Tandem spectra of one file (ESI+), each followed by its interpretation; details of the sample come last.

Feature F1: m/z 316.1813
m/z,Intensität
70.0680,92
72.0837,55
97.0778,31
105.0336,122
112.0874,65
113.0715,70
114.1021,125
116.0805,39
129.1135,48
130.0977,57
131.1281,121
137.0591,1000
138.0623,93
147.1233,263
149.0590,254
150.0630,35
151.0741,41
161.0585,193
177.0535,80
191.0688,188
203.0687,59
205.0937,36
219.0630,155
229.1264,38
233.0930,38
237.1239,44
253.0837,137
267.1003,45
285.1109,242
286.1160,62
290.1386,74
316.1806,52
By mass alone: 147.1233 C5H15N4O+, 113.0715 C5H9N2O+. Elutes at 2.9 min.

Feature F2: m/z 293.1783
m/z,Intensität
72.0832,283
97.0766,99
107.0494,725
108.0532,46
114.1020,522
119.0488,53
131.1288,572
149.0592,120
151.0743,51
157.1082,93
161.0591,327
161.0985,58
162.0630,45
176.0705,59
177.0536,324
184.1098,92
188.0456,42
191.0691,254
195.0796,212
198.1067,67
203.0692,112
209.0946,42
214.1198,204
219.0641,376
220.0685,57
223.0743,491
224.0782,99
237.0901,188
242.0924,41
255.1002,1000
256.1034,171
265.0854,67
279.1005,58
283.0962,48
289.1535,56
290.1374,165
By mass alone: 131.1288 C5H15N4+, 114.1020 C5H12N3+, 97.0766 C5H9N2+. Elutes at 2.9 min.

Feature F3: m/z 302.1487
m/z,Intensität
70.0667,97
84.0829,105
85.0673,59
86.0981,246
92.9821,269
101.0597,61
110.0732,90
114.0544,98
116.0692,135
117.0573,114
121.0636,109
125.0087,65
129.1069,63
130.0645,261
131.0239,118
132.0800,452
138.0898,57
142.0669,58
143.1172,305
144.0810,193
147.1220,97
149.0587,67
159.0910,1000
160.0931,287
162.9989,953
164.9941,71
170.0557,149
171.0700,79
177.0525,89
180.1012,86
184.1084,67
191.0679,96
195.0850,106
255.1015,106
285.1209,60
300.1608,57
Tentatively trp-pro, NC(Cc1c[nH]c2ccccc12)C(=O)N1CCCC1C(=O)O or a related isomer (C16H19N3O3, [M+H]+). Class: Carboxylic acids and derivatives. Confidence 0.59. Elutes at 2.9 min.
Assigned peaks: 101.0597: C5H9O2+ | 114.0544: C5H8NO2+ (loss of C11H12N2O) | 117.0573: C8H7N+• | 121.0636: C8H9O+ (loss of C8H11N3O2) | 130.0645: C9H8N+ (loss of C7H12N2O3) | 132.0800: C9H10N+ (loss of C7H10N2O3) | 143.1172: C7H15N2O+ (loss of C9H5NO2) | 144.0810: C10H10N+ (loss of C6H10N2O3) | 149.0587: C9H9O2+ (loss of C7H11N3O) | 159.0910: C10H11N2+ (loss of C6H9NO3) | 170.0557: C6H8N3O3+ (loss of C10H12) | 180.1012: C10H14NO2+ (loss of C6H6N2O) | 184.1084: C8H14N3O2+ (loss of C8H6O) | 285.1209: C16H17N2O3+ (loss of NH3)
Chance of each structure for C16H19N3O3 [M+H]+: trp-pro, NC(Cc1c[nH]c2ccccc12)C(=O)N1CCCC1C(=O)O (0.47) | prolyltryptophan, O=C(O)C(Cc1c[nH]c2ccccc12)NC(=O)C1CCCN1 (0.05) | NC(Cc1cc2ccccc2[nH]1)C(=O)N1CCCC1C(=O)O (0.04) | none of these (0.44)

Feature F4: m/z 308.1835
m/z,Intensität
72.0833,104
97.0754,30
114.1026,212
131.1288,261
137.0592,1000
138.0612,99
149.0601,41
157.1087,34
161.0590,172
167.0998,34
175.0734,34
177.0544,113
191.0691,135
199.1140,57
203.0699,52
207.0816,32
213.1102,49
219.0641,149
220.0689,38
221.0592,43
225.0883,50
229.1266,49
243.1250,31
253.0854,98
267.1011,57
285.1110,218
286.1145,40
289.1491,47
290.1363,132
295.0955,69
By mass alone: 131.1288 C5H15N4+. Formula candidates: C17H26NO4+ (33% of fragment height). Elutes at 3.0 min.

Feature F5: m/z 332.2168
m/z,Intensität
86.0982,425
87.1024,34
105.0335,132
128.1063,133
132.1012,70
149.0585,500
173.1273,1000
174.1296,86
Tentatively Ser-Ile-Leu, CCC(C)C(NC(=O)C(N)CO)C(=O)NC(CC(C)C)C(=O)O or a related isomer (C15H29N3O5, [M+H]+). Class: Carboxylic acids and derivatives. Confidence 0.50. Elutes at 3.0 min.
Assigned peaks: 105.0335: C7H5O+ | 128.1063: C7H14NO+ | 132.1012: C6H14NO2+ | 149.0585: C9H9O2+ (loss of C6H21N3O3) | 173.1273: C8H17N2O2+ (loss of C7H13NO3)
Chance of each structure for C15H29N3O5 [M+H]+: Ser-Ile-Ile, CCC(C)C(NC(=O)C(NC(=O)C(N)CO)C(C)CC)C(=O)O (0.16) | Ser-Ile-Leu, CCC(C)C(NC(=O)C(N)CO)C(=O)NC(CC(C)C)C(=O)O (0.10) | Ser-Leu-Leu, CC(C)CC(NC(=O)C(CC(C)C)NC(=O)C(N)CO)C(=O)O (0.04) | Ser-Leu-Ile, CCC(C)C(NC(=O)C(CC(C)C)NC(=O)C(N)CO)C(=O)O (0.04) | none of these (0.66)

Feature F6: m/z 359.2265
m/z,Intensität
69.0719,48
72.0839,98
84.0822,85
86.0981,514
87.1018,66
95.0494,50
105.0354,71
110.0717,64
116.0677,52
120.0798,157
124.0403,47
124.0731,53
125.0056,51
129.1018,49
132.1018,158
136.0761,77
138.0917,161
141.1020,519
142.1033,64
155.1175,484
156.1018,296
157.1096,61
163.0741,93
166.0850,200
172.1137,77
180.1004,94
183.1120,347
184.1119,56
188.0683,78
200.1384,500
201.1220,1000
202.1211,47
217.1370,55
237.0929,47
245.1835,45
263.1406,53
Tentatively Asn-Ile-Leu, CCC(C)C(NC(=O)C(N)CC(N)=O)C(=O)NC(CC(C)C)C(=O)O or a related isomer (C16H30N4O5, [M+H]+). Class: Polypeptides. Confidence 0.52. Elutes at 3.0 min.
Assigned peaks: 95.0494: C6H7O+ | 110.0717: C5H8N3+ | 120.0798: C8H10N+ | 129.1018: C6H13N2O+ | 132.1018: C6H14NO2+ | 136.0761: C8H10NO+ | 138.0917: C8H12NO+ | 141.1020: C7H13N2O+ | 155.1175: C8H15N2O+ | 156.1018: C8H14NO2+ | 163.0741: C10H11O2+ (loss of C6H20N4O3) | 166.0850: C9H12NO2+ (loss of C7H19N3O3) | 183.1120: C9H15N2O2+ (loss of C7H16N2O3) | 184.1119: C13H14N+ (loss of C3H17N3O5) | 200.1384: C9H18N3O2+ (loss of C7H13NO3) | 201.1220: C9H17N2O3+ (loss of C7H14N2O2) | 202.1211: C13H16NO+ (loss of C3H15N3O4)

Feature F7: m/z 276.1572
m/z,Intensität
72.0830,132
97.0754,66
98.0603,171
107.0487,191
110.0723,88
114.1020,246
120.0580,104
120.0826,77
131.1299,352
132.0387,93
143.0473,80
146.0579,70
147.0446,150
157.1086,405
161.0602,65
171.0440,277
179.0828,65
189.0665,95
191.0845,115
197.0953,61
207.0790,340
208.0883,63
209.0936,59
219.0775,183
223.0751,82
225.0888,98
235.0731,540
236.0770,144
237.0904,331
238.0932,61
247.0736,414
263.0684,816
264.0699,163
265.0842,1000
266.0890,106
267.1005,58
By mass alone: 114.1020 C5H12N3+, 98.0603 C5H8NO+, 97.0754 C5H9N2+. Elutes at 3.0 min.

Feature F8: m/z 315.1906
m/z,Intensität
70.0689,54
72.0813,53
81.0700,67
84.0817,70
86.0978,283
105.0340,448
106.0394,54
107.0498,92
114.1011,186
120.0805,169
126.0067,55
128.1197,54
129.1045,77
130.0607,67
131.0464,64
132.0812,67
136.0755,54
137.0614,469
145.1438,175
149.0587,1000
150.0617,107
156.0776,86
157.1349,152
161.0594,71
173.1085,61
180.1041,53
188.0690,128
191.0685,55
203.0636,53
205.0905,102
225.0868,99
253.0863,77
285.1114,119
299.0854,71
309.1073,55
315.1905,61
The ion is C15H27N2O5+. Another ion of the same compound would help confirm this. Elutes at 3.0 min.

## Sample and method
Source: Homo sapiens
MS platform: maXis
Preparation in this study: Fecal extracts analysed by C18 reversed-phase UHPLC with positive-mode LC-MS/MS on a Bruker maXis Impact.
This injection: time: baseline; material: feces; method: C18 RP-UHPLC, positive mode, Bruker maXis Impact; treatment: baseline before ketone supplementation
Dataset: OSU - STAK - Human Fecal Samples - Ketone Supplementation
